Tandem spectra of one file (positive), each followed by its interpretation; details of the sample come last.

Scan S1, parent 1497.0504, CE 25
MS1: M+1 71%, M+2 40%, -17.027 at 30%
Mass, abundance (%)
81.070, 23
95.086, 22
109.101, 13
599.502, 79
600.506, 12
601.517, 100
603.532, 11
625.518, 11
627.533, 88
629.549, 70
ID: Ion formula C83H152NO17P2+; adduct and structure open. Some main peaks are unassigned, so the spectrum may be mixed. Elutes at 16.0 min.

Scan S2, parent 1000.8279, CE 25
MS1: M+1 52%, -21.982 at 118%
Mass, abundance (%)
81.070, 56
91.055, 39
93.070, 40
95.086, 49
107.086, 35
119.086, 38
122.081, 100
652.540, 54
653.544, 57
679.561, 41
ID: Low-mass fragments fit 122.081 C4H12NO3+, 119.086 C9H11+, 107.086 C8H11+, 95.086 C7H11+, 93.070 C7H9+, 91.055 C7H7+, 81.070 C6H9+. Elutes at 16.0 min.

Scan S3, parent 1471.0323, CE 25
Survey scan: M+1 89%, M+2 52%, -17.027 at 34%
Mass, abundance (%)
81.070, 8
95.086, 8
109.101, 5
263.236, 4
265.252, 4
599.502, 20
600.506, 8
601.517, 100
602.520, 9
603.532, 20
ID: Ion formula C81H148NO17P2+; adduct and structure open. What was isolated is the M+2 isotope of that ion. Elutes at 16.0 min.

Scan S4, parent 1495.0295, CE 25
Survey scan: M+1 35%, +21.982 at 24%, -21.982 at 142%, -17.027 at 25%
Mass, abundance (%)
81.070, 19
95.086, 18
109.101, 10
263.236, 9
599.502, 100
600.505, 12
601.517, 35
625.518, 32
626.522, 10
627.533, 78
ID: Best ion formula, uncertain: C83H150NO17P2+. Some main peaks are unassigned, so the spectrum may be mixed. Elutes at 16.0 min.

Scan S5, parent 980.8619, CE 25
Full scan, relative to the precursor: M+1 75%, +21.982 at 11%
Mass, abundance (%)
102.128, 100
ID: Best ion formula, uncertain: C63H114NO6+. Estimated probability 0.78. Elutes at 16.0 min.

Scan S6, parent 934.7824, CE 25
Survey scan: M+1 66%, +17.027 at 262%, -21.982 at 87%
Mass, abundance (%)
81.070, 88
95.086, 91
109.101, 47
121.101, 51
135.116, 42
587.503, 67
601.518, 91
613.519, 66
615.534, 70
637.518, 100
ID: Best ion formula, uncertain: C60H104NO6+. Estimated probability 0.86. Elutes at 16.0 min.
Fragment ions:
  637.518 = C42H69O4+
  615.534 = C40H71O4+
  613.519 = C40H69O4+
  601.518 = C39H69O4+
  587.503 = C38H67O4+
  135.116 = C10H15+
  121.101 = C9H13+
  109.101 = C8H13+
  95.086 = C7H11+
  81.070 = C6H9+

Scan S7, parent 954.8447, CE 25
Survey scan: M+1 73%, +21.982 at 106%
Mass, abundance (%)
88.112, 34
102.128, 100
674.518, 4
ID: Best ion formula, uncertain: C61H112NO6+. Estimated probability 0.77. Elutes at 16.1 min.

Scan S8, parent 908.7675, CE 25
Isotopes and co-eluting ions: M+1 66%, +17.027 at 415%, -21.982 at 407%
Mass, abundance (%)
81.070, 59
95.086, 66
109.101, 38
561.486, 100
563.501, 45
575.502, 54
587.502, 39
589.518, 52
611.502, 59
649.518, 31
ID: Ion formula C58H102NO6+; adduct and structure open. Class: Glycerolipids. Estimated probability 0.99. Elutes at 16.1 min.
Fragment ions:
  649.518 = C43H69O4+
  589.518 = C38H69O4+
  587.502 = C38H67O4+
  575.502 = C37H67O4+
  109.101 = C8H13+
  95.086 = C7H11+
  81.070 = C6H9+

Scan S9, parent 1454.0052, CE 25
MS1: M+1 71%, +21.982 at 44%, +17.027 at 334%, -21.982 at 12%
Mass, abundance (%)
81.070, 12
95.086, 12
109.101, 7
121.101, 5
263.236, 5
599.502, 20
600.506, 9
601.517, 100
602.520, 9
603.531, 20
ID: Ion formula C81H147O17P2+; adduct and structure open. Some main peaks are unassigned, so the spectrum may be mixed. Elutes at 16.1 min.

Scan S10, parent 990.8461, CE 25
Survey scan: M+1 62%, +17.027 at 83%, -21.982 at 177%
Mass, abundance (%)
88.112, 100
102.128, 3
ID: Best ion formula, uncertain: C64H112NO6+. This scan alone may not settle the call. Estimated probability 0.82. Elutes at 16.1 min.

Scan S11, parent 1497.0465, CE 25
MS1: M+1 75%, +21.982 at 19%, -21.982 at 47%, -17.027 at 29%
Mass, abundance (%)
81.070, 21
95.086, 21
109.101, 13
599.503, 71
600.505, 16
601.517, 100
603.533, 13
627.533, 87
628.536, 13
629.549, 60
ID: Ion formula C83H152NO17P2+; adduct and structure open. Some main peaks are unassigned, so the spectrum may be mixed. Elutes at 16.1 min.

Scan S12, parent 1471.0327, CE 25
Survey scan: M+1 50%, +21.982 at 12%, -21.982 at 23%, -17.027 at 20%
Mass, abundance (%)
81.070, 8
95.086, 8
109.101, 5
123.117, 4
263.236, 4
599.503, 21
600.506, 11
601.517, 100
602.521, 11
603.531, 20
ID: Ion formula C81H150NO17P2+; adduct and structure open. Some main peaks are unassigned, so the spectrum may be mixed. Elutes at 16.1 min.

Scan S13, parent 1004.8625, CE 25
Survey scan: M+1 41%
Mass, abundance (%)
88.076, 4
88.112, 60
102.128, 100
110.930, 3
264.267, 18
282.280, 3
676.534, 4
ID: Best ion formula, uncertain: C65H114NO6+. Estimated probability 0.61. Elutes at 16.2 min.

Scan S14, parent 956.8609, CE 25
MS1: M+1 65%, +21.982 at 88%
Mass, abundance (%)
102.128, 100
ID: Best ion formula, uncertain: C61H114NO6+. Estimated probability 0.88. Elutes at 16.2 min.

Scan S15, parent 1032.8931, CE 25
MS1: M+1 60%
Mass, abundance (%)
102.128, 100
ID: Best ion formula, uncertain: C67H118NO6+. Class: Glycerolipids. Estimated probability 0.81. Elutes at 16.2 min.

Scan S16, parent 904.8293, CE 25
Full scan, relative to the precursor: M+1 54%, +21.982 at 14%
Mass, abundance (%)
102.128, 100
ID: Best ion formula, uncertain: C57H110NO6+. Estimated probability 0.86. Elutes at 16.2 min.

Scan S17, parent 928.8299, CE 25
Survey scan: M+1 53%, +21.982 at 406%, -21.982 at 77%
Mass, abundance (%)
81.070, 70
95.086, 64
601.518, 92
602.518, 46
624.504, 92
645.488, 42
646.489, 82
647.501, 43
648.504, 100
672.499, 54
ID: Best ion formula, uncertain: C59H110NO6+. Elutes at 16.2 min.

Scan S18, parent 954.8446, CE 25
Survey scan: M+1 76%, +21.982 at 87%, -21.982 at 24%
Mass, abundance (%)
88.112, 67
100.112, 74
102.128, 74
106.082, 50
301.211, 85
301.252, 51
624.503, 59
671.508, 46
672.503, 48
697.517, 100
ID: Best ion formula, uncertain: C61H112NO6+. Class: Glycerolipids. Estimated probability 0.76. Elutes at 16.2 min.
Fragment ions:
  301.252 = C21H33O+

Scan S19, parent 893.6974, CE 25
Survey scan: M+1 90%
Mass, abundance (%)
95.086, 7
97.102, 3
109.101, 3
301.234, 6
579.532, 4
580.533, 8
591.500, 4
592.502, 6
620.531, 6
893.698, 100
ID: Best ion formula, uncertain: C55H98KO6+. Elutes at 16.3 min.
Fragment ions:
  893.698 = C55H98KO6+ (precursor)
  620.531 = C41H73KO+•
  592.502 = C39H69KO+•
  591.500 = C37H67O5+
  109.101 = C8H13+
  97.102 = C7H13+
  95.086 = C7H11+

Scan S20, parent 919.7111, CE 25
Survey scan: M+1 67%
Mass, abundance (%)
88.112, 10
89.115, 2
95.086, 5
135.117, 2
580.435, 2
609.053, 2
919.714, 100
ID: Best ion formula, uncertain: C57H100KO6+. Another ion of the same compound would help confirm this. Elutes at 16.3 min.

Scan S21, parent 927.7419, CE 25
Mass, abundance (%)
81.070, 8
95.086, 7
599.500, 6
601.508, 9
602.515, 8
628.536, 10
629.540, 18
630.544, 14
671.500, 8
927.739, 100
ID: Best ion formula, uncertain: C59H100NaO6+. This scan alone may not settle the call. The spectrum may be mixed. Elutes at 16.3 min.

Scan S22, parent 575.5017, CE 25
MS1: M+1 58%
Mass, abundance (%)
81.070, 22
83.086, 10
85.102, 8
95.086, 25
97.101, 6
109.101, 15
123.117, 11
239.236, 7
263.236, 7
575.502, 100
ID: Best ion formula, uncertain: C37H67O4+. This spectrum alone may not be enough to confirm it. Estimated probability 0.67. Elutes at 16.3 min.
Fragment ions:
  575.502 = C37H67O4+ (precursor)
  263.236 = C18H31O+
  239.236 = C16H31O+
  123.117 = C9H15+
  109.101 = C8H13+
  97.101 = C7H13+
  95.086 = C7H11+
  85.102 = C6H13+
  83.086 = C6H11+
  81.070 = C6H9+

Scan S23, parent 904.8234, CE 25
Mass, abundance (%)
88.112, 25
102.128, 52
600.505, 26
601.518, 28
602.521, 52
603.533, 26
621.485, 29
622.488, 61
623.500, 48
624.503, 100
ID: Best ion formula, uncertain: C57H108NO6+. What was isolated is the M+2 isotope of that ion. The spectrum may be mixed. Elutes at 16.3 min.

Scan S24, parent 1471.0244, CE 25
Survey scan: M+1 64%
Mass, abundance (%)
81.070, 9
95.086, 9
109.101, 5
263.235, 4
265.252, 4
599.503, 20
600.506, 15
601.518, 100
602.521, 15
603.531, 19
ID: Ion formula C81H148NO17P2+; adduct and structure open. What was isolated is the M+2 isotope of that ion. Elutes at 16.3 min.

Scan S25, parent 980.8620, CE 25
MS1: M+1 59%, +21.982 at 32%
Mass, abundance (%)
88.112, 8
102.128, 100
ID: Best ion formula, uncertain: C63H114NO6+. Estimated probability 0.81. Elutes at 16.3 min.

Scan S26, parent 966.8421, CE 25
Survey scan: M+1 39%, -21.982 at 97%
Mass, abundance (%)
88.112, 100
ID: Best ion formula, uncertain: C62H112NO6+. This scan alone may not settle the call. Estimated probability 0.78. Elutes at 16.3 min.

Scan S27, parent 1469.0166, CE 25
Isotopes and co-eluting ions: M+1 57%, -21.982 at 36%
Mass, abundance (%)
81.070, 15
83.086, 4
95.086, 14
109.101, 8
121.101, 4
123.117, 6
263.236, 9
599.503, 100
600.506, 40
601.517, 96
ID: Ion formula C81H148NO17P2+; adduct and structure open. Some main peaks are unassigned, so the spectrum may be mixed. Elutes at 16.3 min.

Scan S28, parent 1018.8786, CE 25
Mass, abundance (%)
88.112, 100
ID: Best ion formula, uncertain: C66H116NO6+. Class: Glycerolipids. Estimated probability 0.83. Elutes at 16.4 min.

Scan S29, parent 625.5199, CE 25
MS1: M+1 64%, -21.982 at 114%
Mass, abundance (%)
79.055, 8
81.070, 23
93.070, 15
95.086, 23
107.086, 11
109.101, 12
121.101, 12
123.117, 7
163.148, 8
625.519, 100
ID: Ion C41H69O4+, likely [M+H-H2O]+ of C41H70O5; structure open. Class: Glycerolipids. Estimated probability 0.88. Elutes at 16.4 min.
Fragment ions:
  625.519 = C41H69O4+ (precursor)
  163.148 = C12H19+
  123.117 = C9H15+
  121.101 = C9H13+
  109.101 = C8H13+
  107.086 = C8H11+
  95.086 = C7H11+
  93.070 = C7H9+
  81.070 = C6H9+
  79.055 = C6H7+

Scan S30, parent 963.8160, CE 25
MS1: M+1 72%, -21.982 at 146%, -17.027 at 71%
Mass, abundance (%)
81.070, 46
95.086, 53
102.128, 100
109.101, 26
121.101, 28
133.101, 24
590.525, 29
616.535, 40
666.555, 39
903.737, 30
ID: Ion formula C62H108NO6+; adduct and structure open. Class: Glycerolipids. What was isolated is the M+1 isotope of that ion. Estimated probability 0.97. Elutes at 16.4 min.

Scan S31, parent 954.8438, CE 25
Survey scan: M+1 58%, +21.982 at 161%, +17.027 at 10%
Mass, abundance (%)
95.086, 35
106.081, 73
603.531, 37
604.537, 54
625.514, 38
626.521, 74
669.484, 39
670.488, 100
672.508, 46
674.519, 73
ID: Best ion formula, uncertain: C61H112NO6+. This scan alone may not settle the call. Elutes at 16.4 min.

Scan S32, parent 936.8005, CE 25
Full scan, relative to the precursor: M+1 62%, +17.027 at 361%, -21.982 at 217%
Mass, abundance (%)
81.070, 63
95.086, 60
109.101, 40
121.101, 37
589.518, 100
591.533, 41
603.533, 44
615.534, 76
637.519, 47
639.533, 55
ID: Best ion formula, uncertain: C60H106NO6+. Elutes at 16.4 min.
Fragment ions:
  639.533 = C42H71O4+
  637.519 = C42H69O4+
  615.534 = C40H71O4+
  603.533 = C39H71O4+
  591.533 = C38H71O4+
  589.518 = C38H69O4+
  121.101 = C9H13+
  109.101 = C8H13+
  95.086 = C7H11+
  81.070 = C6H9+

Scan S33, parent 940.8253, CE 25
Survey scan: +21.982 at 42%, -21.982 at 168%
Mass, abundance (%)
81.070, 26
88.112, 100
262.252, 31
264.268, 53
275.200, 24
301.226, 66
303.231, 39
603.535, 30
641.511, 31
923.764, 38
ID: Low-mass fragments fit 88.112 C5H14N+, 81.070 C6H9+. Elutes at 16.4 min.

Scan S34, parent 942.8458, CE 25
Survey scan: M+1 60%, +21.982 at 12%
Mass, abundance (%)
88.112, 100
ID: Best ion formula, uncertain: C60H112NO6+. Class: Glycerolipids. Estimated probability 0.82. Elutes at 16.4 min.

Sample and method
Species: Mus musculus
Mass spectrometer: Thermo Q Exactive Plus Orbitrap
Run details: method: positive mode, reversed phase C18; material: liver; time: 3 h NAC; genotype: wild type; treatment: 24 h fasting then N-acetylcysteine; chromatography: Reversed phase; ACQUITY UPLC CSH C18 (100 x 2.1mm,1.7um)
Dataset: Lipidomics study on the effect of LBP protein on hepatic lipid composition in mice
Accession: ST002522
